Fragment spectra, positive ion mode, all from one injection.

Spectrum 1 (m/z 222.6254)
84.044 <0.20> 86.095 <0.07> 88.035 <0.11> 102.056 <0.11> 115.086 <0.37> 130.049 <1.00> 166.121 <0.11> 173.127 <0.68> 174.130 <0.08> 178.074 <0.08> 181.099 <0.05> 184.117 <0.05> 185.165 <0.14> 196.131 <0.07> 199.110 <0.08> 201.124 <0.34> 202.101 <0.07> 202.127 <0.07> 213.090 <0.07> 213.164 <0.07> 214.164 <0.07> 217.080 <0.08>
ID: No confident formula. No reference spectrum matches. Observed at 92 s.

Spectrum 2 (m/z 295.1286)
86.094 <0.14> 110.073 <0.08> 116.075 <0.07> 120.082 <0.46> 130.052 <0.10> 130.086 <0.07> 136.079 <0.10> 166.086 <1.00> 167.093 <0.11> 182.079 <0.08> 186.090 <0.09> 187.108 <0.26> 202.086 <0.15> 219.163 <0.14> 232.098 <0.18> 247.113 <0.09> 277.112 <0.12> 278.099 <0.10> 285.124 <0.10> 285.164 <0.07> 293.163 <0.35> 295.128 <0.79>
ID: Tentatively Glutamylphenylalanine, NC(CCC(=O)NC(Cc1ccccc1)C(=O)O)C(=O)O (C14H18N2O5, [M+H]+). Class: Carboxylic acids and derivatives. Observed at 88 s.
Structure candidates for C14H18N2O5 [M+H]+, most likely first: Glutamylphenylalanine, NC(CCC(=O)NC(Cc1ccccc1)C(=O)O)C(=O)O 0.58 | not listed 0.42
Assigned peaks: 120.082 C8H10N+ | 130.086 C6H12NO2+ | 166.086 C9H12NO2+ | 167.093 C6H15O5+ | 182.079 C9H12NO3+ | 186.090 C12H12NO+ | 187.108 C8H15N2O3+ | 202.086 C12H12NO2+ | 232.098 C13H14NO3+ | 278.099 C14H16NO5+ | 295.128 C14H19N2O5+ (precursor)

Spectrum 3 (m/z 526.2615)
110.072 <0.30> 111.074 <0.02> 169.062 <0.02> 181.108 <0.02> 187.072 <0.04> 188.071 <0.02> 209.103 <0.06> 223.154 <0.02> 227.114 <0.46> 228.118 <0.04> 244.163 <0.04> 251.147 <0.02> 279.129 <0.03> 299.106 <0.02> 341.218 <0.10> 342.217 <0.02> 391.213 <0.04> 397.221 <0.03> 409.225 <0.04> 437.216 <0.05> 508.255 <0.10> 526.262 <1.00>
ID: Tentatively CC(C)CC(NC(=O)CNC(=O)C(N)CCC(=O)O)C(=O)NC(Cc1cnc[nH]1)C(=O)NC(C)C(=O)O or a related isomer (C22H35N7O8, [M+H]+). Class: Polypeptides. A better scan would help confirm this. Observed at 57 s.
Structure candidates for C22H35N7O8 [M+H]+, most likely first: CC(C)CC(NC(=O)CNC(=O)C(N)CCC(=O)O)C(=O)NC(Cc1cnc[nH]1)C(=O)NC(C)C(=O)O 0.22 | CCC(C)C(NC(=O)CNC(=O)C(N)CCC(=O)O)C(=O)NC(Cc1cnc[nH]1)C(=O)NC(C)C(=O)O (in silico) 0.03 | not listed 0.75
Assigned peaks: 110.072 C5H8N3+ | 169.062 C7H9N2O3+ | 244.163 C11H22N3O3+ | 279.129 C9H19N4O6+ | 409.225 C16H33N4O8+ | 437.216 C19H29N6O6+ | 508.255 C22H34N7O7+ | 526.262 C22H36N7O8+ (precursor)

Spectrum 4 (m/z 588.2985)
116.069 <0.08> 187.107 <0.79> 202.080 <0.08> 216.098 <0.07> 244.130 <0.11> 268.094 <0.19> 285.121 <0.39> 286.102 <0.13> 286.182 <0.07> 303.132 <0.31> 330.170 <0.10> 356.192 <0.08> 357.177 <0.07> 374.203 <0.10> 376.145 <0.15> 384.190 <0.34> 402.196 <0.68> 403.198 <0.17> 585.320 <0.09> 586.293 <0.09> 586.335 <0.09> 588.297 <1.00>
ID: Ion formula probably C24H42N7O10+. Observed at 79 s.
Assigned peaks: 187.107 C8H15N2O3+ | 588.297 C24H42N7O10+ (precursor)

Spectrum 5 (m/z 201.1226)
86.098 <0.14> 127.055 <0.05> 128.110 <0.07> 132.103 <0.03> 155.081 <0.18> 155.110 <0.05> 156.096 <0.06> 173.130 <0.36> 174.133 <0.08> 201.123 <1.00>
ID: Composition C9H17N2O3+; not identified further. A better scan would help confirm this. Observed at 82 s.

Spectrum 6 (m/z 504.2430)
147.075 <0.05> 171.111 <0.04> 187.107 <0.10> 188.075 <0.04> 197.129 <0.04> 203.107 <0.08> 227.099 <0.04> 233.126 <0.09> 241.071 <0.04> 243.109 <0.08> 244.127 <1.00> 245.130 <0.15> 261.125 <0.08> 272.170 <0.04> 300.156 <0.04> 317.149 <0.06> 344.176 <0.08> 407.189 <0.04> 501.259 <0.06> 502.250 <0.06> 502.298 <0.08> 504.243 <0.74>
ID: C24H34N5O7+; most likely C24H33N5O7 as [M+H]+. No structure assigned. A better scan would help confirm this. Observed at 77 s.
Structure candidates for C24H33N5O7 [M+H]+, most likely first: NC(=O)CCC(NC(=O)C1CCCN1C(=O)C(Cc1ccc(O)cc1)NC(=O)C1CCCN1)C(=O)O (in silico) 0.13 | not listed 0.87
Assigned peaks: 187.107 C8H15N2O3+ | 203.107 C13H15O2+ | 243.109 C9H15N4O4+ | 272.170 C11H22N5O3+ | 317.149 C17H21N2O4+ | 344.176 C22H22N3O+ | 504.243 C24H34N5O7+ (precursor)

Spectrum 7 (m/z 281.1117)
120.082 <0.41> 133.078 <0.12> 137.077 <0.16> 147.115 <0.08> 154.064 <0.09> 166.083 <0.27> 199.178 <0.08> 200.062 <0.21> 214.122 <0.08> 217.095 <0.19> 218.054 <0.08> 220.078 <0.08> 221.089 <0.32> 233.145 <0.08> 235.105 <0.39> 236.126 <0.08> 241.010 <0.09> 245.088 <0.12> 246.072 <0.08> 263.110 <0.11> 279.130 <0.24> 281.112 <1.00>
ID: Tentatively Asp-Phe, NC(CC(=O)O)C(=O)NC(Cc1ccccc1)C(=O)O or a related isomer (C13H16N2O5, [M+H]+). Observed at 77 s.

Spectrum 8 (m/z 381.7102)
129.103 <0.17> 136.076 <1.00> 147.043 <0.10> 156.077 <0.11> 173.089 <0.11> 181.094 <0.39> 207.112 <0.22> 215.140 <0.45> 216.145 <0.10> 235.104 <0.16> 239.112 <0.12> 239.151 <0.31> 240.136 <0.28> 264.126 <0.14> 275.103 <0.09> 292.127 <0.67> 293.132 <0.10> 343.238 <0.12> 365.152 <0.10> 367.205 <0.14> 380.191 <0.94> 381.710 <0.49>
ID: No confident formula. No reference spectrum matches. Observed at 65 s.

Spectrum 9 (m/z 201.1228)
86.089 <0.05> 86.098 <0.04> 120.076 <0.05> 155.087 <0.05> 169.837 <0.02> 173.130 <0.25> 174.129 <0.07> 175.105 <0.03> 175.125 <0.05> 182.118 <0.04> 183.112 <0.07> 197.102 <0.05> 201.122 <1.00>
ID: Composition C9H17N2O3+; not identified further. A better scan would help confirm this. Observed at 78 s.

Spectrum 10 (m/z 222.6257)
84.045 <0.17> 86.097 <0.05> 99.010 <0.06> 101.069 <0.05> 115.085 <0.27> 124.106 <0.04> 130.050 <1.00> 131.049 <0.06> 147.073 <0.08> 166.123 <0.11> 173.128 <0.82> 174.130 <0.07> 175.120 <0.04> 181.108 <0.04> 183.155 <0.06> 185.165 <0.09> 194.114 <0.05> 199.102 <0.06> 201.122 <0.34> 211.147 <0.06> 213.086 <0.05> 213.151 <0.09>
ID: No confident formula. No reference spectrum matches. Observed at 95 s.

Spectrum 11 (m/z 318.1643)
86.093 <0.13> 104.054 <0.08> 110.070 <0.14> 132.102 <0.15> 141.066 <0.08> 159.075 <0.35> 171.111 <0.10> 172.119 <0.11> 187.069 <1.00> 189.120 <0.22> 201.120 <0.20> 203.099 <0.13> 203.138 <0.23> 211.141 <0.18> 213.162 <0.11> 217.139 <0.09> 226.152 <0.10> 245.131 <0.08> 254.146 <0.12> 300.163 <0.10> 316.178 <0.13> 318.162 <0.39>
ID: Ion formula probably C13H24N3O6+. A better scan would help confirm this. Observed at 75 s.
Structure candidates for C13H23N3O6 [M+H]+, most likely first: Glu-Gly-Ile, CCC(C)C(NC(=O)CNC(=O)C(N)CCC(=O)O)C(=O)O 0.12 | Glu-Gly-Leu, CC(C)CC(NC(=O)CNC(=O)C(N)CCC(=O)O)C(=O)O 0.04 | not listed 0.84
Assigned peaks: 110.070 C5H8N3+ | 132.102 C6H14NO2+ | 141.066 C6H9N2O2+ | 159.075 C6H11N2O3+ | 171.111 C8H15N2O2+ | 187.069 C7H11N2O4+ | 203.138 C9H19N2O3+ | 226.152 C11H20N3O2+ | 318.162 C13H24N3O6+ (precursor)

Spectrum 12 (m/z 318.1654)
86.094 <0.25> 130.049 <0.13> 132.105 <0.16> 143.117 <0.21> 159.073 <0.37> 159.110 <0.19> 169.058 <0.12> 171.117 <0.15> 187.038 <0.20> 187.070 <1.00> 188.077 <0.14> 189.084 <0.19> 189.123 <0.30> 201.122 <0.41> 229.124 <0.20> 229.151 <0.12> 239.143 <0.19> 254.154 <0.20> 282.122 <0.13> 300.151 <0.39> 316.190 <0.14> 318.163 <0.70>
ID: Ion formula probably C13H24N3O6+. A better scan would help confirm this. Observed at 74 s.

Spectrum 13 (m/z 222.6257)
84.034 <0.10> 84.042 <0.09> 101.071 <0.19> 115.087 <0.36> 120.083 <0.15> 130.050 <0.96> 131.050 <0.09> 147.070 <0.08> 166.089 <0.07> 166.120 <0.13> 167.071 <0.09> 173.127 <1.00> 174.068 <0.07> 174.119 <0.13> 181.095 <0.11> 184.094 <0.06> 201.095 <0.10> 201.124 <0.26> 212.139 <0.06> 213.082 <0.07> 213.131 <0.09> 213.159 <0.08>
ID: No confident formula. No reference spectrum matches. Observed at 96 s.

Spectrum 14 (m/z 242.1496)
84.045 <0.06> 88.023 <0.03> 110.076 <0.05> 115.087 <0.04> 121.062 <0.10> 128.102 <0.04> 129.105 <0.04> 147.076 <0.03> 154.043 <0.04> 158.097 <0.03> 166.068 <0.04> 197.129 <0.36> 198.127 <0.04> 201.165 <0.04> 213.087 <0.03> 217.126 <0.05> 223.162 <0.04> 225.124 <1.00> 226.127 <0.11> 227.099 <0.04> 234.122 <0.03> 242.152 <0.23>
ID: Ion formula probably C11H20N3O3+. A better scan would help confirm this. Observed at 92 s.
Assigned peaks: 84.045 C4H6NO+ | 115.087 C5H11N2O+ | 121.062 C3H9N2O3+ | 197.129 C10H17N2O2+ | 225.124 C11H17N2O3+ | 242.152 C11H20N3O3+ (precursor)

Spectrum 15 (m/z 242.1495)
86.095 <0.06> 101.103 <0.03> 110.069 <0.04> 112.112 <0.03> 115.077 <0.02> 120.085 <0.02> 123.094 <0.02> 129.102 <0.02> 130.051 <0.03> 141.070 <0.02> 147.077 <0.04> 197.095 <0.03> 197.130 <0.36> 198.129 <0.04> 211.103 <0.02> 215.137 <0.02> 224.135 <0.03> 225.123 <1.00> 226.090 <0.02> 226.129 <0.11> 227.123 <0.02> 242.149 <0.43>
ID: Tentatively CC(C)CC1NC(=O)C(CCC(N)=O)NC1=O or a related isomer (C11H19N3O3, [M+H]+). Class: Carboxylic acids and derivatives. Observed at 95 s.
Structure candidates for C11H19N3O3 [M+H]+, most likely first: CC(C)CC1NC(=O)C(CCC(N)=O)NC1=O 0.70 | not listed 0.30
Assigned peaks: 86.095 C5H12N+ | 147.077 C5H11N2O3+ | 197.130 C10H17N2O2+ | 225.123 C11H17N2O3+ | 242.149 C11H20N3O3+ (precursor)

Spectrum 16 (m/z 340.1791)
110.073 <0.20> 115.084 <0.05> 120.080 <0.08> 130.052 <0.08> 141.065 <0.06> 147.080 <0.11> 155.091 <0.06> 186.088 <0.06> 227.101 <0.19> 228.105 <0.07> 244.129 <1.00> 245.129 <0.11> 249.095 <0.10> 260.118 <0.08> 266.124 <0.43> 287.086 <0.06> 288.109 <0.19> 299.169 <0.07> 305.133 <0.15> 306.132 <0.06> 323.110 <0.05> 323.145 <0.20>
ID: Tentatively Alogliptin, Cn1c(=O)cc(N2CCCC(N)C2)n(Cc2ccccc2C#N)c1=O or a related isomer (C18H21N5O2, [M+H]+). A better scan would help confirm this. Observed at 71 s.
Structure candidates for C18H21N5O2 [M+H]+, most likely first: Alogliptin, Cn1c(=O)cc(N2CCCC(N)C2)n(Cc2ccccc2C#N)c1=O 0.31 | not listed 0.69
Assigned peaks: 120.080 C8H10N+ | 141.065 C6H9N2O2+ | 147.080 C10H11O+ | 155.091 C6H11N4O+ | 245.129 C14H17N2O2+ | 260.118 C17H14N3+ | 306.132 C17H16N5O+

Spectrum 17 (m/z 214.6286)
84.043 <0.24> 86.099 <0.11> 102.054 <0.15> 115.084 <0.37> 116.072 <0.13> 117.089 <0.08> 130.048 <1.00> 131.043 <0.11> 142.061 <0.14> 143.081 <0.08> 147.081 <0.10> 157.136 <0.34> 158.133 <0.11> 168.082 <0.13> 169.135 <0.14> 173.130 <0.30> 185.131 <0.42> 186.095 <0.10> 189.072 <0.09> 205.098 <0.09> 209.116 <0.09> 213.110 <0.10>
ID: No confident formula. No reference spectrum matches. Observed at 95 s.

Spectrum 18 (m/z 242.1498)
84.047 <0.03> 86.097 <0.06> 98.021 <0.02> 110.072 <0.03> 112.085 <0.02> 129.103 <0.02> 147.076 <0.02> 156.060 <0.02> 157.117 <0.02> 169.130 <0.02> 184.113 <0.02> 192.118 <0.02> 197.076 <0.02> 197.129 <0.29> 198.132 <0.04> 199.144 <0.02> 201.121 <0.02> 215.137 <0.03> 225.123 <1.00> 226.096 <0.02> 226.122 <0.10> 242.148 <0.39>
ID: Tentatively CC(C)CC1NC(=O)C(CCC(N)=O)NC1=O or a related isomer (C11H19N3O3, [M+H]+). Class: Carboxylic acids and derivatives. Observed at 98 s.
Structure candidates for C11H19N3O3 [M+H]+, most likely first: CC(C)CC1NC(=O)C(CCC(N)=O)NC1=O 0.70 | not listed 0.30
Assigned peaks: 86.097 C5H12N+ | 197.129 C10H17N2O2+ | 225.123 C11H17N2O3+ | 242.148 C11H20N3O3+ (precursor)

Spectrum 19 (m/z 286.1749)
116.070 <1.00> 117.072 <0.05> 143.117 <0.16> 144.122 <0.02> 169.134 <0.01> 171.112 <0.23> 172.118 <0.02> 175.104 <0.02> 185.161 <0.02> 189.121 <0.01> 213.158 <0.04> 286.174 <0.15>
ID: C13H24N3O4+; most likely C13H23N3O4 as [M+H]+. No structure assigned. A better scan would help confirm this. Observed at 50 s.
Structure candidates for C13H23N3O4 [M+H]+, most likely first: Gly-Ile-Pro, CCC(C)C(NC(=O)CN)C(=O)N1CCCC1C(=O)O 0.10 | Ala-Val-Pro, CC(N)C(=O)NC(C(=O)N1CCCC1C(=O)O)C(C)C 0.09 | Val-Ala-Pro, CC(NC(=O)C(N)C(C)C)C(=O)N1CCCC1C(=O)O 0.08 | Gly-Leu-Pro, CC(C)CC(NC(=O)CN)C(=O)N1CCCC1C(=O)O 0.07 | not listed 0.66
Assigned peaks: 116.070 C5H10NO2+ | 143.117 C7H15N2O+ | 171.112 C8H15N2O2+ | 286.174 C13H24N3O4+ (precursor)

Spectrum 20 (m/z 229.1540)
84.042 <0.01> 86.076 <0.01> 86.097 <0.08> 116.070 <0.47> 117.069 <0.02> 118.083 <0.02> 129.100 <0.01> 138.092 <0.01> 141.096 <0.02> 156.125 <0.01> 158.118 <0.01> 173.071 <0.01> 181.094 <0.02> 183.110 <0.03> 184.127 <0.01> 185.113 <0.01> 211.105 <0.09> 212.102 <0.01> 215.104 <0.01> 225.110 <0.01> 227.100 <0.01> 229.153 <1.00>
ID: C11H21N2O3+; most likely C11H20N2O3 as [M+H]+. No structure assigned. Class: Carboxylic acids and derivatives. A better scan would help confirm this. Observed at 95 s.
Structure candidates for C11H20N2O3 [M+H]+, most likely first: Leucylproline, CC(C)CC(N)C(=O)N1CCCC1C(=O)O 0.27 | H-Ile-Pro-OH, CCC(C)C(N)C(=O)N1CCCC1C(=O)O 0.14 | not listed 0.59
Assigned peaks: 86.097 C5H12N+ | 116.070 C5H10NO2+ | 229.153 C11H21N2O3+ (precursor)

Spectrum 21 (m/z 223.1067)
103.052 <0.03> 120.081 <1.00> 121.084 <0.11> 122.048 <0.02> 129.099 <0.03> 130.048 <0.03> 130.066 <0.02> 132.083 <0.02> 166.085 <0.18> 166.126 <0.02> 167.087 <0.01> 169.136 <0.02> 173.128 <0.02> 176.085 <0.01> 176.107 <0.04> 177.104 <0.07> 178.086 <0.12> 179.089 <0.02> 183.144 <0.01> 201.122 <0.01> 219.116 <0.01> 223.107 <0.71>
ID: Likely Glycyl-phenylalanine, NCC(=O)NC(Cc1ccccc1)C(=O)O or a close isomer (C11H14N2O3, [M+H]+). Class: Carboxylic acids and derivatives. Observed at 48 s.
Structure candidates for C11H14N2O3 [M+H]+, most likely first: Glycyl-phenylalanine, NCC(=O)NC(Cc1ccccc1)C(=O)O 0.89 | not listed 0.11
Assigned peaks: 120.081 C8H10N+ | 166.085 C9H12NO2+ | 177.104 C10H13N2O+ | 178.086 C10H12NO2+ | 223.107 C11H15N2O3+ (precursor)

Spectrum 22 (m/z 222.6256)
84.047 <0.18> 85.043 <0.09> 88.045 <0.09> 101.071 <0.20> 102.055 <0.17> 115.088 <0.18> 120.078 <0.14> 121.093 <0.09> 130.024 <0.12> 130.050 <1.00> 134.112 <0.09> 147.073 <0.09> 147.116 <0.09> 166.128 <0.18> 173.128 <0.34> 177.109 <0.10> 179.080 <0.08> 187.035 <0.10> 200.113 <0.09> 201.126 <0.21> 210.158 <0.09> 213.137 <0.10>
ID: No confident formula. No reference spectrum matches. Observed at 75 s.

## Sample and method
Organism or sample type: Staphylococcus epidermidis
MS platform: maXis
Preparation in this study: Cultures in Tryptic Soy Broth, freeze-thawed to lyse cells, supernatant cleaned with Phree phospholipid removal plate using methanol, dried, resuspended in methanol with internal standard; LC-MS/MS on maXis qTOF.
Medium: Tryptic Soy Broth
Setting: healthy human skin isolate
Extract: methanol
Material: bacterial culture supernatant extract
Study: Staphylococcus healthy skin isolates
Accession: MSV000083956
